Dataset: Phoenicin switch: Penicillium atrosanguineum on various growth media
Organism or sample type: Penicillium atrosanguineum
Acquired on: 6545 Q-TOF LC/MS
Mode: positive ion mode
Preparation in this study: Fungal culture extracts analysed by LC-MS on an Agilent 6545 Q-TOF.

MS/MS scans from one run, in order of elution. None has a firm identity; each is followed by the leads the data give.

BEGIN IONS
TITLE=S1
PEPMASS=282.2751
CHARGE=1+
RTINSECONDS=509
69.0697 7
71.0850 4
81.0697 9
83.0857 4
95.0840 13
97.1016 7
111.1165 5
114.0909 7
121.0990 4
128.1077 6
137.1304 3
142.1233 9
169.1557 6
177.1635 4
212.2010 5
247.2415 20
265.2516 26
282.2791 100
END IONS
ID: Fragments with one fitting formula: 81.0697 C6H9+, 71.0850 C5H11+, 69.0697 C5H9+.

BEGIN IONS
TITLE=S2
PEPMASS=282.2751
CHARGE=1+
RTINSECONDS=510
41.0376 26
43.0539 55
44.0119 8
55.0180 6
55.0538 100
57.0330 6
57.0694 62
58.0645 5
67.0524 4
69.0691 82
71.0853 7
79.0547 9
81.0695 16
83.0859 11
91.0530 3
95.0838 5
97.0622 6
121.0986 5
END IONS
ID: Fragments with one fitting formula: 81.0695 C6H9+, 79.0547 C6H7+, 71.0853 C5H11+, 69.0691 C5H9+, 57.0694 C4H9+, 57.0330 C3H5O+, 55.0538 C4H7+, 55.0180 C3H3O+, 43.0539 C3H7+, 41.0376 C3H5+.

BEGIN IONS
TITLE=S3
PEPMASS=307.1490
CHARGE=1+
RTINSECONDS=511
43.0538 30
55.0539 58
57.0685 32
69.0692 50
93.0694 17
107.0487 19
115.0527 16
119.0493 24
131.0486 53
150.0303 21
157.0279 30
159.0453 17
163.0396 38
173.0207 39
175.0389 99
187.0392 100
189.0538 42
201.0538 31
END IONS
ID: Fragments with one fitting formula: 93.0694 C7H9+, 69.0692 C5H9+, 55.0539 C4H7+, 43.0538 C3H7+.
